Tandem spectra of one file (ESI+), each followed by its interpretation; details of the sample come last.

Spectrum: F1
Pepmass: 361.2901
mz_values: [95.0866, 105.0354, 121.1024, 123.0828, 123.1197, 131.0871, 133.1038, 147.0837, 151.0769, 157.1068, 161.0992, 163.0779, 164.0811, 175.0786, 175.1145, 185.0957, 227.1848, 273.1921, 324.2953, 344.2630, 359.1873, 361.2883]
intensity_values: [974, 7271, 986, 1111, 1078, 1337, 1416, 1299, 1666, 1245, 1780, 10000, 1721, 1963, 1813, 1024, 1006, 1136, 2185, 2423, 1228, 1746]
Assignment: Mass differences fit NH3 to 344.2630. By mass alone: 121.1024 C9H13+, 95.0866 C7H11+. Eluted at 293 s.

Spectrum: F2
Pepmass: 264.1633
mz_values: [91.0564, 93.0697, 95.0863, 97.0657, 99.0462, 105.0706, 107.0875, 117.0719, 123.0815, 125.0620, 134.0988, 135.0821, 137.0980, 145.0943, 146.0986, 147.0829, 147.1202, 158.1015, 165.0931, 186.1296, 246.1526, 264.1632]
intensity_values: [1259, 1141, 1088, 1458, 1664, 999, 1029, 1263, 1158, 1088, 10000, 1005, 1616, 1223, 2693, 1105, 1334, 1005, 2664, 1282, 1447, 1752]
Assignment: Mass differences fit H2O to 246.1526. Formula candidates: C12H26NO3S+ (73% of fragment height). Eluted at 294 s.

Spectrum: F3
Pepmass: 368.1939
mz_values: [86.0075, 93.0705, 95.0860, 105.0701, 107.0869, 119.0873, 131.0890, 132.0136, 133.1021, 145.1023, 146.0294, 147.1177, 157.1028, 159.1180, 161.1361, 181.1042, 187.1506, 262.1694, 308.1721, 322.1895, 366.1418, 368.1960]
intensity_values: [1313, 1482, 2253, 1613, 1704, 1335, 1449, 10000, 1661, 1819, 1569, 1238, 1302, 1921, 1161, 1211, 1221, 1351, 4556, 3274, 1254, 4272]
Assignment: Mass differences fit CH2O2 to 322.1895, C2H4O2 to 308.1721. By mass alone: 107.0869 C8H11+, 105.0701 C8H9+, 95.0860 C7H11+, 93.0705 C7H9+. Eluted at 295 s.

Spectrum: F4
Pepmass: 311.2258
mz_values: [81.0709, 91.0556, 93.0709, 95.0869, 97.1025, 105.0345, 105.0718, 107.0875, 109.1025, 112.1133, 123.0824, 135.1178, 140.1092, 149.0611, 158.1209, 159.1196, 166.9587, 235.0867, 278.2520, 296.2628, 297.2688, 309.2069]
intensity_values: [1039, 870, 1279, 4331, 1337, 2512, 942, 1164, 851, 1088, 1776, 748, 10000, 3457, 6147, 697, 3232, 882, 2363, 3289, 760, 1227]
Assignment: By mass alone: 135.1178 C10H15+, 112.1133 C7H14N+, 109.1025 C8H13+, 97.1025 C7H13+, 95.0869 C7H11+, 93.0709 C7H9+, 81.0709 C6H9+. Eluted at 299 s.

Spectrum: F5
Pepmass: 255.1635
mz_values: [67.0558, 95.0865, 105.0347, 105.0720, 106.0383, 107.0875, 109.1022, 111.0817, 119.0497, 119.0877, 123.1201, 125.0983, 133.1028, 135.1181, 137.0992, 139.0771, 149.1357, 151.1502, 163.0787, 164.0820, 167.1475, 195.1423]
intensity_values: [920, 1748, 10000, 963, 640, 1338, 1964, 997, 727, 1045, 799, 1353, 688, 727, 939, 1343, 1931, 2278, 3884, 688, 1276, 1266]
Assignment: Mass differences fit C2H4O2 to 195.1423. By mass alone: 135.1181 C10H15+, 109.1022 C8H13+, 95.0865 C7H11+, 67.0558 C5H7+. Eluted at 302 s.

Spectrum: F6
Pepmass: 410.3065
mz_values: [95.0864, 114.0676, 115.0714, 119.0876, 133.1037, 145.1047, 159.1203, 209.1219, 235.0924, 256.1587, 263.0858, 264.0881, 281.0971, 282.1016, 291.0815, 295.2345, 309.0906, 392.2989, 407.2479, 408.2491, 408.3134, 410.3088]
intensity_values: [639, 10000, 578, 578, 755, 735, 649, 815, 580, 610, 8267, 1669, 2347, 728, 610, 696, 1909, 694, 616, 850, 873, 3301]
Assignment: By mass alone: 95.0864 C7H11+. Eluted at 305 s.

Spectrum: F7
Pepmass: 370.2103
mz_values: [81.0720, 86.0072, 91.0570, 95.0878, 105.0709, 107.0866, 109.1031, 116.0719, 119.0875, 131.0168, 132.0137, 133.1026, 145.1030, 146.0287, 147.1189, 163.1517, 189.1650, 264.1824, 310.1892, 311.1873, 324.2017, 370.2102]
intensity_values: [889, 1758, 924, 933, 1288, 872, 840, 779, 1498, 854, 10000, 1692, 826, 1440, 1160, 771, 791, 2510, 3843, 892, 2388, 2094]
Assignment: Mass differences fit CH2O2 to 324.2017, C2H4O2 to 310.1892. By mass alone: 116.0719 C5H10NO2+, 107.0866 C8H11+. Eluted at 313 s.

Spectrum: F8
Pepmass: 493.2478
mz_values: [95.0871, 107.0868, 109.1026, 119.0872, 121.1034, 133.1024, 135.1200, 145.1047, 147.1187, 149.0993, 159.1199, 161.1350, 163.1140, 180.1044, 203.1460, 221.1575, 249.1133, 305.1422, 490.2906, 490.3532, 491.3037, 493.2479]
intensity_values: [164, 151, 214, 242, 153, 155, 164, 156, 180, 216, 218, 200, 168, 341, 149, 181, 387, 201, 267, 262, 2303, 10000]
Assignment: By mass alone: 109.1026 C8H13+, 107.0868 C8H11+, 95.0871 C7H11+. Eluted at 318 s.

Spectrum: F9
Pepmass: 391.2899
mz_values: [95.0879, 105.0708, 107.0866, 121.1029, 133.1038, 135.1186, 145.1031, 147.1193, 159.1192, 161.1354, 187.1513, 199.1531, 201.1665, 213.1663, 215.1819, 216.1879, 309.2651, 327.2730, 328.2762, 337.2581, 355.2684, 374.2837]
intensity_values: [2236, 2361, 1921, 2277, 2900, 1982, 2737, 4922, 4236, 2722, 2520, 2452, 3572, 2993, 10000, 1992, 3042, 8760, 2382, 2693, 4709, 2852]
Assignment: Mass differences fit 2 H2O to 355.2684, 3 H2O to 337.2581, CH2O2 + H2O to 327.2730. By mass alone: 107.0866 C8H11+. Formula candidates: C21H43O4S+ (83% of fragment height). Eluted at 320 s.

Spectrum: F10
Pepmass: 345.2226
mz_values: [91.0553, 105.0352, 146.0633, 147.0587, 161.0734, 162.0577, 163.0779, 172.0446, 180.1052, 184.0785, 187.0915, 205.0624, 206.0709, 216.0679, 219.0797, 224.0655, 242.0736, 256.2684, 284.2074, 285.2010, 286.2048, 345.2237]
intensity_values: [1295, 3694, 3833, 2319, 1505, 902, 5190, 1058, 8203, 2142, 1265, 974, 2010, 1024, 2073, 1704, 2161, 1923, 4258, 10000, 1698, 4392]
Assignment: Mass differences fit C2H4O2 to 285.2010. Formula candidates: C17H33N2O3S+ (84% of fragment height). Eluted at 320 s.

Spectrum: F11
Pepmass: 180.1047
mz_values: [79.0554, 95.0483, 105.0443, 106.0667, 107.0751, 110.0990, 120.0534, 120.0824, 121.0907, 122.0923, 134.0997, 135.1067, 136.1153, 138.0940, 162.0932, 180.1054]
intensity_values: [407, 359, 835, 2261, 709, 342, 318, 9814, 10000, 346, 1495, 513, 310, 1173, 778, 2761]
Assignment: Mass differences fit C2H2O to 138.0940, CH2O2 to 134.0997, C2H4O2 to 120.0824. Eluted at 324 s.

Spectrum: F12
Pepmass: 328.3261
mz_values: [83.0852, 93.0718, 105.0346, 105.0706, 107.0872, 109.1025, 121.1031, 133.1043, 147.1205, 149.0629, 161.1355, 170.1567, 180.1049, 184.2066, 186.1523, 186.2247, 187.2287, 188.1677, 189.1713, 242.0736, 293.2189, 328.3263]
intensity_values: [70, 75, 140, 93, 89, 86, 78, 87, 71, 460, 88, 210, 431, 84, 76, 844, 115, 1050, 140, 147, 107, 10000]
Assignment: By mass alone: 109.1025 C8H13+, 107.0872 C8H11+, 83.0852 C6H11+. Eluted at 325 s.

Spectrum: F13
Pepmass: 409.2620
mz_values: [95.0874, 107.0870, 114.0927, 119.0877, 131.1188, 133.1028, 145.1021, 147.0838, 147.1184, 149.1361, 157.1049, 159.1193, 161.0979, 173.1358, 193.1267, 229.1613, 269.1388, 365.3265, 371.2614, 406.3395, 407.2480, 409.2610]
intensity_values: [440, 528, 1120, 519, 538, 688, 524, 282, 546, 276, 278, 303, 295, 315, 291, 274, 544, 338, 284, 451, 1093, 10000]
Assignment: By mass alone: 114.0927 C6H12NO+, 107.0870 C8H11+. Eluted at 329 s.

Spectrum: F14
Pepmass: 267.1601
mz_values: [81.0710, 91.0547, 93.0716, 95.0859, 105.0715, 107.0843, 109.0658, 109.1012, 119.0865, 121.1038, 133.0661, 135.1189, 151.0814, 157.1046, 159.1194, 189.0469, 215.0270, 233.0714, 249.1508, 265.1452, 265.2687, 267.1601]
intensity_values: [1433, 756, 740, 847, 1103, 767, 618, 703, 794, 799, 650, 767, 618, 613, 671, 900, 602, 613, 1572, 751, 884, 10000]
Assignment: Ion C15H23O4+, likely [M+H]+ of C15H22O4; structure open. Eluted at 331 s.

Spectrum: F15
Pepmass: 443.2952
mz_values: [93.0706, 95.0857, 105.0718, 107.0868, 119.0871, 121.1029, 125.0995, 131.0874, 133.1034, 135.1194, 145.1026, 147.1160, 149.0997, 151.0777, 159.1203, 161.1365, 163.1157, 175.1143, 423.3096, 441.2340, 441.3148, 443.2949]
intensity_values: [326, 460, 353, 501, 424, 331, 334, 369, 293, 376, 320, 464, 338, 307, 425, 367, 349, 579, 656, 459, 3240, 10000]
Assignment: By mass alone: 121.1029 C9H13+, 107.0868 C8H11+, 93.0706 C7H9+. Eluted at 333 s.

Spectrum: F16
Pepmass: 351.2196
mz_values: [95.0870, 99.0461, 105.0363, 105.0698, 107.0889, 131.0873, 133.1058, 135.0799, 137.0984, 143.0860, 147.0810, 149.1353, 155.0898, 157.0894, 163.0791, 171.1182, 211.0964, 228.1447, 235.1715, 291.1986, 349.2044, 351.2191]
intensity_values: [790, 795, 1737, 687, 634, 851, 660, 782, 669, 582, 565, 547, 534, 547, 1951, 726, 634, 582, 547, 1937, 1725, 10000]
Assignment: Best ion formula, uncertain: C20H31O5+. This scan alone may not settle the call. Eluted at 333 s.

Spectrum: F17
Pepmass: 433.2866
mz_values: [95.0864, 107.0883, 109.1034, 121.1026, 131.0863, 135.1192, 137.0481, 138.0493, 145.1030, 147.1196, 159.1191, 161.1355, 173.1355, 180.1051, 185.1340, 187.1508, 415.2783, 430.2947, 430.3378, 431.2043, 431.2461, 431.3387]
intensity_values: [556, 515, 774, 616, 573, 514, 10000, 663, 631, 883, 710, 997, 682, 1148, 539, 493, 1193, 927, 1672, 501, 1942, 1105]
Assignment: Mass differences fit H2O to 415.2783. By mass alone: 121.1026 C9H13+, 95.0864 C7H11+. Formula candidates: C25H41N2O2S+ (66% of fragment height). Eluted at 333 s.

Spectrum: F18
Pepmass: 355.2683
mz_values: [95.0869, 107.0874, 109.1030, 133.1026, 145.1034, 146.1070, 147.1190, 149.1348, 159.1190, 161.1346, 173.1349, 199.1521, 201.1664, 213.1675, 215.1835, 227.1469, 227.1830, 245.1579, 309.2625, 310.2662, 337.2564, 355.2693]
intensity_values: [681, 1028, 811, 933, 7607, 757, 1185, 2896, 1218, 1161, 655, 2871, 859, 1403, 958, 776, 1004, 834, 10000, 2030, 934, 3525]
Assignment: Mass differences fit CH2O2 to 309.2625. Formula candidates: C21H39O2S+ (82% of fragment height). Assuming C21H39O2S+: peaks explained: 337.2564 C21H37OS+, 309.2625 C20H37S+, 245.1579 C13H25O2S+, 227.1830 C14H27S+, 227.1469 C13H23OS+, 215.1835 C13H27S+, 213.1675 C13H25S+, 201.1664 C12H25S+, 199.1521 C12H23S+, 173.1349 C10H21S+, 161.1346 C9H21S+, 159.1190 C9H19S+, 147.1190 C8H19S+, 145.1034 C8H17S+, 133.1026 C10H13+, 95.0869 C7H11+. Eluted at 337 s.

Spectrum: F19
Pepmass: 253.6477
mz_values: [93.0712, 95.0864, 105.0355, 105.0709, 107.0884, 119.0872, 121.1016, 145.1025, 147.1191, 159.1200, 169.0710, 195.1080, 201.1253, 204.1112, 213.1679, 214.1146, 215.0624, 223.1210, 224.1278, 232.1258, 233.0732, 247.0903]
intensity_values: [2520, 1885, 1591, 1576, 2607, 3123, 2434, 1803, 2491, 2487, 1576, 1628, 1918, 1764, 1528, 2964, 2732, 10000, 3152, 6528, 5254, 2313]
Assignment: Unknown. Eluted at 340 s.

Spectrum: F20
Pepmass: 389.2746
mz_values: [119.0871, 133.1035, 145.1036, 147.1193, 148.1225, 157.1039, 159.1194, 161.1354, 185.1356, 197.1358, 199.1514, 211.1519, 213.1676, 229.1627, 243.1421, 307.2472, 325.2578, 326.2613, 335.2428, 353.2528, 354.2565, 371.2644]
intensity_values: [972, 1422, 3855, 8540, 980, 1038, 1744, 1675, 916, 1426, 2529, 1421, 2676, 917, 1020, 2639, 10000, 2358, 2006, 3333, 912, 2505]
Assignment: Mass differences fit H2O to 371.2644, 2 H2O to 353.2528, 3 H2O to 335.2428, CH2O2 + H2O to 325.2578. Formula candidates: C21H41O4S+ (97% of fragment height). Eluted at 342 s.

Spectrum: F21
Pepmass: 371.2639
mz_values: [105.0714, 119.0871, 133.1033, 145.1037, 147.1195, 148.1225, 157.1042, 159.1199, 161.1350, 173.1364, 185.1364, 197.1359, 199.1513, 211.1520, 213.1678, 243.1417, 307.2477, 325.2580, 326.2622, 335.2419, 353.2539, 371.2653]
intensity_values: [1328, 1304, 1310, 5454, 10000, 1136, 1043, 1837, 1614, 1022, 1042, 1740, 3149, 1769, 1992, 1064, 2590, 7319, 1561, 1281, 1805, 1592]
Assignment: Mass differences fit H2O to 353.2539, 2 H2O to 335.2419, CH2O2 to 325.2580, CH2O2 + H2O to 307.2477. Formula candidates: C21H39O3S+ (96% of fragment height). Eluted at 342 s.

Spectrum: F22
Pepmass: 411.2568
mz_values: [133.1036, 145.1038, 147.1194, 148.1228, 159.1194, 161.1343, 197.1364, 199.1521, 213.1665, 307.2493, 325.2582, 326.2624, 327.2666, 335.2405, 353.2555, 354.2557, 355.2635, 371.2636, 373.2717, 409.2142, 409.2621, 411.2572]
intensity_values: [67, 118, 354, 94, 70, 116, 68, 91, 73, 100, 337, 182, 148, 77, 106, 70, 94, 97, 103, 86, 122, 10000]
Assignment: Mass differences fit C3H2O3 to 325.2582. Formula candidates: C23H39O4S+ (77% of fragment height). Eluted at 343 s.

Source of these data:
Source: Homo sapiens
Mass spectrometer: impact
This injection: clinical group: type 1 diabetes; extract: methanol-water (1:1); material: feces; method: C18 reverse phase, positive ESI, Bruker Maxis Impact
Project: SEED Grants - - Fecal
Repository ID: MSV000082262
